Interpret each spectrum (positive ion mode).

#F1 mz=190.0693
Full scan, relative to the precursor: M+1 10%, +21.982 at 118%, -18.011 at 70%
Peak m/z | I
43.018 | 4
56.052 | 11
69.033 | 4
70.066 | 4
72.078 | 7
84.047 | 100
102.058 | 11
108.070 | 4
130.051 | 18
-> Ion formula C7H12NO5+; adduct and structure open. This scan alone may not settle the call. Much of the strong signal is not assigned to this ion. Eluted at 393 s.

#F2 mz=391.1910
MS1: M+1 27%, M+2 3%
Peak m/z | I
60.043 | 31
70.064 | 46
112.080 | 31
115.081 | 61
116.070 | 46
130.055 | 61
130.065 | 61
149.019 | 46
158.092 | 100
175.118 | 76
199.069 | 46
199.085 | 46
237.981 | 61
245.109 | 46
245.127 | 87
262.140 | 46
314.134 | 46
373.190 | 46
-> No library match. Formula: undetermined. Small ions: 130.065 C9H8N+, 116.070 C5H10NO2+, 70.064 C4H8N+. Eluted at 402 s.

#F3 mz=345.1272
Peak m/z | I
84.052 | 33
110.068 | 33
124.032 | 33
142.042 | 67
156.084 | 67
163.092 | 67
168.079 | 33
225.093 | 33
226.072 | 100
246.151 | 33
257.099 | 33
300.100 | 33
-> Ion formula C12H22N2NaO8+; adduct and structure open. This ion alone may not settle the call. Eluted at 395 s.

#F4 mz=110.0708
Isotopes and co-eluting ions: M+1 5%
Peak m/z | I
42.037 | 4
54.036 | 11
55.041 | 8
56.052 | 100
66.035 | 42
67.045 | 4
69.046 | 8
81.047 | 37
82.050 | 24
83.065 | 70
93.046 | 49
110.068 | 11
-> Likely formula C5H7N3 ([M+H]+, ion C5H8N3+). Much of the strong signal is not assigned to this ion. Eluted at 391 s.

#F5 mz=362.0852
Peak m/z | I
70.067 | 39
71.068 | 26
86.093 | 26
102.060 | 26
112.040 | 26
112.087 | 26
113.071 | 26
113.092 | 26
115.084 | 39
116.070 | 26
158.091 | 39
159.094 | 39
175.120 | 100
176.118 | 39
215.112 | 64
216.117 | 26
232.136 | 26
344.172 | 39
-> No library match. Formula: undetermined. Small ions: 116.070 C5H10NO2+, 113.071 C5H9N2O+, 112.040 C5H6NO2+. The spectrum may be mixed. Eluted at 393 s.

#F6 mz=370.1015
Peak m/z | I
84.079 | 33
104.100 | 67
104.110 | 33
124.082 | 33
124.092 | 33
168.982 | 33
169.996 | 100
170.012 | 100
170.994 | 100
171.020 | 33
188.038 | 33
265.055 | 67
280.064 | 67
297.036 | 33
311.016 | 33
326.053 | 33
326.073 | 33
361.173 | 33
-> Likely formula C11H26NO8P ([M+K]+, ion C11H26KNO8P+). This ion alone may not settle the call. (p = 0.75) The spectrum may be mixed. Eluted at 391 s.

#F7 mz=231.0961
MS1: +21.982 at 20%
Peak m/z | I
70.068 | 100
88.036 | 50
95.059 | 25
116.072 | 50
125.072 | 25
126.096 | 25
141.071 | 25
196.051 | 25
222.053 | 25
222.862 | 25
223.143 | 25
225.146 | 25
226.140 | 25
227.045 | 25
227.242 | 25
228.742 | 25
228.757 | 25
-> Best ion formula, uncertain: C9H15N2O5+. This scan alone may not settle the call. Much of the strong signal is not assigned to this ion. Eluted at 396 s.

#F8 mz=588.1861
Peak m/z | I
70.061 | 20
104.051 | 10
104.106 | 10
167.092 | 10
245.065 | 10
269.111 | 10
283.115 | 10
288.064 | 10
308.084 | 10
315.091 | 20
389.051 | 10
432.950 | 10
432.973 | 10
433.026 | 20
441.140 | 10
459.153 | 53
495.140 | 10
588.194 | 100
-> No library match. Formula: undetermined. Small ions: 104.106 C5H14NO+. The spectrum may be mixed. Eluted at 398 s.

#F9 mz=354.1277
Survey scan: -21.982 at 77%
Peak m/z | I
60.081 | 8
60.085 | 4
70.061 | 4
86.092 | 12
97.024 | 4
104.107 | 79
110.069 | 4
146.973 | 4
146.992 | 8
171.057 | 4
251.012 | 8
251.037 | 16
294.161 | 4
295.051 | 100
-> Best ion formula, uncertain: C11H26NNaO8P+. This ion alone may not settle the call. Much of the strong signal is not assigned to this ion. Eluted at 390 s.

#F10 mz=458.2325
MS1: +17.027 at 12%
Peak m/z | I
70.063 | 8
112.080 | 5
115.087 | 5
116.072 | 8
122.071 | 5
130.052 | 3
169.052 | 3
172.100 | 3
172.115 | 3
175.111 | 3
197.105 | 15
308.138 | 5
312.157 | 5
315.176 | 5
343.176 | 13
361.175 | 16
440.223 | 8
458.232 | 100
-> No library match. Formula: undetermined. Precursor loses H2O to 440.223. Small ions: 116.072 C5H10NO2+, 115.087 C5H11N2O+. Eluted at 401 s.

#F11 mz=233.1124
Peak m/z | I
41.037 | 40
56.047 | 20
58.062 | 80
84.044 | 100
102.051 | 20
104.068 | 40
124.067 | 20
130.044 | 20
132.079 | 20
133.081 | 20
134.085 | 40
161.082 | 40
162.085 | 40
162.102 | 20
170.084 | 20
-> Best ion formula, uncertain: C9H17N2O5+. This scan alone may not settle the call. Eluted at 396 s.

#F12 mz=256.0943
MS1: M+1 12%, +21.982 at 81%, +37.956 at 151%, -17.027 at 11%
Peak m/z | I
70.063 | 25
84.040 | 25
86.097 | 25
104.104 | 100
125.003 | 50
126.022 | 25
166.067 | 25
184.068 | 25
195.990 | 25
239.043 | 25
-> Ion formula C8H19NO6P+; adduct and structure open. This scan alone may not settle the call. Much of the strong signal is not assigned to this ion. Eluted at 394 s.

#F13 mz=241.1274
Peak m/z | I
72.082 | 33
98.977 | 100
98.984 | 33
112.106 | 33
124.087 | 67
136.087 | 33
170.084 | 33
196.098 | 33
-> Best ion formula, uncertain: C10H17N4O3+. This scan alone may not settle the call. The spectrum may be mixed. Eluted at 390 s.

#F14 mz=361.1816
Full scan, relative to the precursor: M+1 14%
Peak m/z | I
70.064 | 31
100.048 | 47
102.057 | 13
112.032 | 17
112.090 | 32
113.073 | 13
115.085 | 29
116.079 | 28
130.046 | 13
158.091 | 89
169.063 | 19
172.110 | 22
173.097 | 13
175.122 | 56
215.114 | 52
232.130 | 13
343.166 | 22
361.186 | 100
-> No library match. Formula: undetermined. Small ions: 115.085 C5H11N2O+, 70.064 C4H8N+. Eluted at 390 s.

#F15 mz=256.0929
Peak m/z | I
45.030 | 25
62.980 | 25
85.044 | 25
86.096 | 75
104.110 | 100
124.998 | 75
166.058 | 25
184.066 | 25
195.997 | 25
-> Ion formula C8H19NO6P+; adduct and structure open. This scan alone may not settle the call. Much of the strong signal is not assigned to this ion. The spectrum may be mixed. Eluted at 396 s.

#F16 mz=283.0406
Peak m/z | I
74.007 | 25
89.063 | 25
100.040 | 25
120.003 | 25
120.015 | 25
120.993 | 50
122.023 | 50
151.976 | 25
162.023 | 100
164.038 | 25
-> [M+H]+ of C8H14N2O5S2; best candidate, uncertain: n-monoacetylcystine, CC(=O)NC(CSSCC(N)C(=O)O)C(=O)O. (p = 0.70). Eluted at 390 s.
Assigned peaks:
- 74.007 C2H4NS+
- 100.040 C4H6NO2+
- 122.023 C6H4NO2+
- 162.023 C5H8NO3S+
- 164.038 C5H10NO3S+
Chance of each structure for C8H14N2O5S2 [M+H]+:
- n-monoacetylcystine, CC(=O)NC(CSSCC(N)C(=O)O)C(=O)O, p=70%
- something else, p=30%

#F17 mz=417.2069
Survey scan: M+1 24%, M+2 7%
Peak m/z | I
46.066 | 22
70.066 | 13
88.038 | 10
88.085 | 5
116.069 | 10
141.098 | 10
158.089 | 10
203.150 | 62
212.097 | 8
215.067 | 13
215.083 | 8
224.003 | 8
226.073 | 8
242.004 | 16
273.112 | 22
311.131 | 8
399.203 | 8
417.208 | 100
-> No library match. Formula: undetermined. Small ions: 88.038 C3H6NO2+, 70.066 C4H8N+, 46.066 C2H8N+. Eluted at 403 s.

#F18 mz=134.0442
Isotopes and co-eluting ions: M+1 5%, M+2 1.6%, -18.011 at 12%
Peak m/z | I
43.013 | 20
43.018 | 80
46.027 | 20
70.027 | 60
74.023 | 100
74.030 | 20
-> Likely Aspartic acid, NC(CC(=O)O)C(=O)O (C4H7NO4, [M+H]+). This scan alone may not settle the call. (p = 0.77). Eluted at 401 s.
Assigned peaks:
- 43.018 C2H3O+ loss of C2H5NO3
- 74.023 C2H4NO2+ loss of C2H4O2
Chance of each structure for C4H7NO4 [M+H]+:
- Aspartic acid, NC(CC(=O)O)C(=O)O, p=77%
- something else, p=23%

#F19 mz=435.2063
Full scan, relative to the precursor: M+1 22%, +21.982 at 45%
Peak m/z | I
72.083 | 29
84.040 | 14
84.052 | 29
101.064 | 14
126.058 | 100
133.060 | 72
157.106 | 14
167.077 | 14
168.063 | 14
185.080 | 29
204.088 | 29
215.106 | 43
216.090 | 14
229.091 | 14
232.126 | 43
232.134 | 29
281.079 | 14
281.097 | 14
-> Best ion formula, uncertain: C17H31N4O9+. (p = 0.74). Eluted at 389 s.
Assigned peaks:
- 133.060 C4H9N2O3+
- 185.080 C9H13O4+
- 215.106 C14H15O2+
- 232.134 C14H18NO2+
- 281.097 C9H17N2O8+
Chance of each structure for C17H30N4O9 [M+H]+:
- CC(=O)NC1C(NC(=O)CC(NC(=O)C(N)C(C)C)C(=O)O)OC(CO)C(O)C1O (in silico), p=8%
- CC(=O)NCNC(=O)C(NC(C)=O)C(C)OC1OC(CO)C(O)C(O)C1NC(C)=O, p=6%
- CC(=O)NC1C(NC(=O)CC(N)C(=O)NC(C(=O)O)C(C)C)OC(CO)C(O)C1O (in silico), p=6%
- something else, p=80%

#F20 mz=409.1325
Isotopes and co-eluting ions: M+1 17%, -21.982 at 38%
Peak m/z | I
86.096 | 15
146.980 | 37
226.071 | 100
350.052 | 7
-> Likely formula C13H27N2O9P ([M+Na]+, ion C13H27N2NaO9P+). (p = 0.83). Eluted at 402 s.
Assigned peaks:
- 86.096 C5H12N+
- 226.071 C10H12NO5+
Chance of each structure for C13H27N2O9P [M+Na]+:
- CC(=O)NC1C(OP(=O)([O-])OCC[N+](C)(C)C)OC(CO)C(O)C1O (in silico), p=15%
- something else, p=85%

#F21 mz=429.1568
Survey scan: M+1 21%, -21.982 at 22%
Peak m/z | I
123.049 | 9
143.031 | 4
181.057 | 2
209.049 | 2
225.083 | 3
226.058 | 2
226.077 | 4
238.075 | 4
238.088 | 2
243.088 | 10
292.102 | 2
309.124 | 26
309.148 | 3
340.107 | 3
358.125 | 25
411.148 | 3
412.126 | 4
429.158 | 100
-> Best ion formula, uncertain: C15H26N4NaO9+. This ion alone may not settle the call. Eluted at 403 s.

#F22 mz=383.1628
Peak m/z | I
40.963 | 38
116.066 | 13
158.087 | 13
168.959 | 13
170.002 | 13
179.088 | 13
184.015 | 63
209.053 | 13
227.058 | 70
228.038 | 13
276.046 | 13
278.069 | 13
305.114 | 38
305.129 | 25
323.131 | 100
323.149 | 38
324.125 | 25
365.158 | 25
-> Ion formula C13H24N6NaO6+; adduct and structure open. This ion alone may not settle the call. The spectrum may be mixed. Eluted at 390 s.

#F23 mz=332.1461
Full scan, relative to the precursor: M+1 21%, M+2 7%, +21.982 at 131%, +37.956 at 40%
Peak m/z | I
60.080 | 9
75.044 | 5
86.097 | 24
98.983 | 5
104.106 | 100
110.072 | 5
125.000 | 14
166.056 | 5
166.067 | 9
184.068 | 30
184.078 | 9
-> Likely formula C11H26NO8P ([M+H]+, ion C11H27NO8P+). (p = 0.83). Eluted at 390 s.
Assigned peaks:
- 60.080 C3H10N+
- 75.044 C3H7O2+
- 86.097 C5H12N+
- 98.983 H4O4P+
- 104.106 C5H14NO+
- 125.000 C2H6O4P+
Chance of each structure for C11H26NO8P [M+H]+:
- C[N+](C)(C)CCOP(=O)([O-])OCC(O)COCC(O)CO (in silico), p=17%
- something else, p=83%

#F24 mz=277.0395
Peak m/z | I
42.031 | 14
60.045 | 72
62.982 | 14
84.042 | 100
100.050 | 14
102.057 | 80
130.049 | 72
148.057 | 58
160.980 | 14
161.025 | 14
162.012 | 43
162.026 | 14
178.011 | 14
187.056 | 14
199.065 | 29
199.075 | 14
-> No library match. Formula: undetermined. Small ions: 60.045 C2H6NO+. The spectrum may be mixed. Eluted at 401 s.

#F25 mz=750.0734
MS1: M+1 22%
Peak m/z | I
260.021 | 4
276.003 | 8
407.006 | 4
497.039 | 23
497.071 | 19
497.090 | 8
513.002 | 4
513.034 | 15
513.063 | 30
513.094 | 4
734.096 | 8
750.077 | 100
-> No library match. Formula candidates: C23H29NO25P+ (92% of fragment height). Eluted at 389 s.

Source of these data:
Species: Homo sapiens
MS platform: ABI Sciex 6600 TripleTOF
Strain: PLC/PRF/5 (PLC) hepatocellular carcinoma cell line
Genotype: wild type
Material: Cultured cells
Sample: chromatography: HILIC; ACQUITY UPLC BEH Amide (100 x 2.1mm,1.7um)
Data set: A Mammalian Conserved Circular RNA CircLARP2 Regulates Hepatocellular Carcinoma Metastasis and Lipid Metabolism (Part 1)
